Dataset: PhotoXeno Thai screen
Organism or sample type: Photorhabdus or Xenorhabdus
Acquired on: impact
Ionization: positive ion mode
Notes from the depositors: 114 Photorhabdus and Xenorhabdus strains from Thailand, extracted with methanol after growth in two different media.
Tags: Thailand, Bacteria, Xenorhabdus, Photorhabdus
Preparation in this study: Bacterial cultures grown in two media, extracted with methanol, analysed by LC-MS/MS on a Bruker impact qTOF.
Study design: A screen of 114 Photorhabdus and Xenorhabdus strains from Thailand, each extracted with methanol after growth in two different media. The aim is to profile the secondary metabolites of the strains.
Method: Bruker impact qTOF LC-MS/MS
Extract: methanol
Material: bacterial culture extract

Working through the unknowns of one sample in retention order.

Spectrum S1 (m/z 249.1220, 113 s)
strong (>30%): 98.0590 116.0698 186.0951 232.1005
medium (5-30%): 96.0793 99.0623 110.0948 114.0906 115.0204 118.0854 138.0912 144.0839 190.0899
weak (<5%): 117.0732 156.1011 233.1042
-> Likely formula C13H16N2O3 ([M+H]+, ion C13H17N2O3+). A better scan would help confirm this. Confidence 0.70.
Assigned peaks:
- m/z 96.0793 C6H10N+
- m/z 98.0590 C5H8NO+
- m/z 110.0948 C7H12N+
- m/z 114.0906 C6H12NO+
- m/z 116.0698 C5H10NO2+
- m/z 118.0854 C5H12NO2+
- m/z 138.0912 C8H12NO+
- m/z 156.1011 C8H14NO2+ loss of C5H3NO

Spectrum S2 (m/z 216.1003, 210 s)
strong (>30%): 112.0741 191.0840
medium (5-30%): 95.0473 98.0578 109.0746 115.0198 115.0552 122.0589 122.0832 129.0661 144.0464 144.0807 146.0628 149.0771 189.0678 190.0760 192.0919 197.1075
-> Tentative composition C13H14NO2+. A better scan would help confirm this. Some main peaks are unassigned, so the spectrum may be mixed.

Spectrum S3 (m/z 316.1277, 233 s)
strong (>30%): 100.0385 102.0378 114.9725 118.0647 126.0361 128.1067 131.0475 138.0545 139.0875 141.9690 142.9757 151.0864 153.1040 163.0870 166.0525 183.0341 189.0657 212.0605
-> Fragments with one fitting formula: 139.0875 C7H11N2O+. Ranked ion formulas (unconfirmed): C14H23NO5P+, score 0.39. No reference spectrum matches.

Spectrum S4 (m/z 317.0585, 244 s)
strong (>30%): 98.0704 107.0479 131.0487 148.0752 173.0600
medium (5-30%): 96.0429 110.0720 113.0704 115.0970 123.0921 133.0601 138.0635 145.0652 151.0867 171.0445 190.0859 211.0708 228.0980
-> Fragments with one fitting formula: 123.0921 C7H11N2+. Ranked ion formulas (unconfirmed): C11H13N2O9+, score 0.41; C15H13N2O4S+, score 0.14. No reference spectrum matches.

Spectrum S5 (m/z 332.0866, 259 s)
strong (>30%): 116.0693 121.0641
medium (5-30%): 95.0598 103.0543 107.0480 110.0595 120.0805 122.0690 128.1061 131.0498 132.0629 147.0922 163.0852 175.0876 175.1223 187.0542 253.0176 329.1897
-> Fragments with one fitting formula: 132.0629 C5H10NO3+, 116.0693 C5H10NO2+. No formula scored well. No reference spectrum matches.

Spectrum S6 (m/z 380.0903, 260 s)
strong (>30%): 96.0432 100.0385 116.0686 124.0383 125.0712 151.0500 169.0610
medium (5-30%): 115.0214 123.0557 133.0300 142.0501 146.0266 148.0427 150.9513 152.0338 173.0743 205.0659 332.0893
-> Neutral losses: CH4S to 332.0893. Fragments with one fitting formula: 116.0686 C5H10NO2+. Ranked ion formulas (unconfirmed): C16H18N3O6S+, score 0.15. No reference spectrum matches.

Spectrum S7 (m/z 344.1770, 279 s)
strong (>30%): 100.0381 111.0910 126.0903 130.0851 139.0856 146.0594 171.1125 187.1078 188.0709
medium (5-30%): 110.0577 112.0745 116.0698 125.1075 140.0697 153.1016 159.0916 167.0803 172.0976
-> Fragments with one fitting formula: 125.1075 C7H13N2+, 116.0698 C5H10NO2+. No formula scored well. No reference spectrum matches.

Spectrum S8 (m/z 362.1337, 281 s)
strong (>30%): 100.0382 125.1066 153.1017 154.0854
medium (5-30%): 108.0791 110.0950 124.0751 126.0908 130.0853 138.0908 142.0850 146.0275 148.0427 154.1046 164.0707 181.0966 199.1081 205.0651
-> No formula scored well. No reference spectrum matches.
